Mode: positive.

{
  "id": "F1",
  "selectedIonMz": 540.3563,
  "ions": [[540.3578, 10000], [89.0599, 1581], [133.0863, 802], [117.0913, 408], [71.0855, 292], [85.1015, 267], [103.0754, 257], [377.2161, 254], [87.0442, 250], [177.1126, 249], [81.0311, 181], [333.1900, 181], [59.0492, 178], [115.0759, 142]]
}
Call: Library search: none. No formula scored well. Low-mass fragments fit 133.0863 C6H13O3+, 117.0913 C6H13O2+, 115.0759 C6H11O2+, 103.0754 C5H11O2+, 89.0599 C4H9O2+, 87.0442 C4H7O2+, 85.1015 C6H13+, 71.0855 C5H11+, 59.0492 C3H7O+. Eluted at 1926 s.

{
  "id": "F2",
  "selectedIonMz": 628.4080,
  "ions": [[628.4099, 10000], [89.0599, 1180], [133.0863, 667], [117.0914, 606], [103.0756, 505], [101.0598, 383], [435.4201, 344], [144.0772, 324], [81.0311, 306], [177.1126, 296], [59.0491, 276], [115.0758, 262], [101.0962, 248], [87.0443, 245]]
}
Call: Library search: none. No formula scored well. Low-mass fragments fit 144.0772 C5H10N3O2+, 133.0863 C6H13O3+, 117.0914 C6H13O2+, 115.0758 C6H11O2+, 103.0756 C5H11O2+, 101.0962 C6H13O+, 101.0598 C5H9O2+, 89.0599 C4H9O2+, 87.0443 C4H7O2+, 59.0491 C3H7O+. Eluted at 1907 s.

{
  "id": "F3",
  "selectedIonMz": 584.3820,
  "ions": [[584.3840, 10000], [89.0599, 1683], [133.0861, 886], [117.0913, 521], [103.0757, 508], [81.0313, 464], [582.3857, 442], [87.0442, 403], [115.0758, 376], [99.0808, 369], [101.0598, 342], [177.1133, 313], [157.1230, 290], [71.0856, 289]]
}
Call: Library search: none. No formula scored well. Low-mass fragments fit 157.1230 C9H17O2+, 133.0861 C6H13O3+, 117.0913 C6H13O2+, 115.0758 C6H11O2+, 103.0757 C5H11O2+, 101.0598 C5H9O2+, 99.0808 C6H11O+, 89.0599 C4H9O2+, 87.0442 C4H7O2+, 71.0856 C5H11+. Eluted at 1915 s.

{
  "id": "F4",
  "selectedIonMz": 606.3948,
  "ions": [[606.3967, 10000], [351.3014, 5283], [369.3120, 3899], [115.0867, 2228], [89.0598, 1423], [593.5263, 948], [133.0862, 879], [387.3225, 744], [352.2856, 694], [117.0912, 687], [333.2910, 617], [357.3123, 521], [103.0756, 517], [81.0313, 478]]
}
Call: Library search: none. Formula candidates: C29H56N3O10+ (88% of fragment height). Low-mass fragments fit 133.0862 C6H13O3+, 117.0912 C6H13O2+, 115.0867 C5H11N2O+, 103.0756 C5H11O2+, 89.0598 C4H9O2+. Eluted at 1909 s.

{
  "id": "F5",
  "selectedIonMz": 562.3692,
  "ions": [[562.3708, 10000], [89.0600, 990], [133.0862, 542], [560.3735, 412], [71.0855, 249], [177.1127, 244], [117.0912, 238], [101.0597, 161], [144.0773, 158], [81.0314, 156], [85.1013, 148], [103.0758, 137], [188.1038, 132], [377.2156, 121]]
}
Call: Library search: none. No formula scored well. Low-mass fragments fit 144.0773 C5H10N3O2+, 133.0862 C6H13O3+, 117.0912 C6H13O2+, 103.0758 C5H11O2+, 101.0597 C5H9O2+, 89.0600 C4H9O2+, 85.1013 C6H13+, 71.0855 C5H11+. Eluted at 1921 s.

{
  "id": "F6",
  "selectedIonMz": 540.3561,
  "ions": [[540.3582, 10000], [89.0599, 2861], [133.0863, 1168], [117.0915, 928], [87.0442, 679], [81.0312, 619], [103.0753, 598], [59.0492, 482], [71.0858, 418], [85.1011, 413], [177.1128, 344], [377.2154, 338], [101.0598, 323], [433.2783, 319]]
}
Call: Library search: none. No formula scored well. Low-mass fragments fit 133.0863 C6H13O3+, 117.0915 C6H13O2+, 103.0753 C5H11O2+, 101.0598 C5H9O2+, 89.0599 C4H9O2+, 87.0442 C4H7O2+, 85.1011 C6H13+, 71.0858 C5H11+, 59.0492 C3H7O+. Eluted at 1925 s.

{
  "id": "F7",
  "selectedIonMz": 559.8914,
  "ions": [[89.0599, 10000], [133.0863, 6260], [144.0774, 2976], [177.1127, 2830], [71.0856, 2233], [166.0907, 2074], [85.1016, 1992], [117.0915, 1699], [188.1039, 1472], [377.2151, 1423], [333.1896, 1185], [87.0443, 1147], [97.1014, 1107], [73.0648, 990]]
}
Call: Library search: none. No formula scored well. Low-mass fragments fit 133.0863 C6H13O3+, 117.0915 C6H13O2+, 97.1014 C7H13+, 89.0599 C4H9O2+, 87.0443 C4H7O2+, 85.1016 C6H13+, 73.0648 C4H9O+, 71.0856 C5H11+. Eluted at 1925 s.

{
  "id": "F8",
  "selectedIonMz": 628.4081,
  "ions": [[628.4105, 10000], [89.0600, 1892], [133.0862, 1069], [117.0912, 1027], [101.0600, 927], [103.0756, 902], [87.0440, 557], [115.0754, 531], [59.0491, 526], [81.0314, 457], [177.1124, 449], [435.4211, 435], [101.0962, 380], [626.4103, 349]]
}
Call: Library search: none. Formula candidates: C30H62NO10S+ (91% of fragment height). Low-mass fragments fit 133.0862 C6H13O3+, 117.0912 C6H13O2+, 115.0754 C6H11O2+, 103.0756 C5H11O2+, 101.0962 C6H13O+, 101.0600 C5H9O2+, 89.0600 C4H9O2+, 87.0440 C4H7O2+, 59.0491 C3H7O+. Eluted at 1903 s.

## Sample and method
Source: Streptomyces
Mass spectrometer: maXis
Study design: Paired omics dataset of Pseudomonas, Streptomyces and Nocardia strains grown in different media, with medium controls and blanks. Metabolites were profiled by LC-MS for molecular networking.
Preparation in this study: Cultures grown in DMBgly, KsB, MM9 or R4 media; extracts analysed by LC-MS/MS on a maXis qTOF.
Medium: R4
Strain: SW4
Project: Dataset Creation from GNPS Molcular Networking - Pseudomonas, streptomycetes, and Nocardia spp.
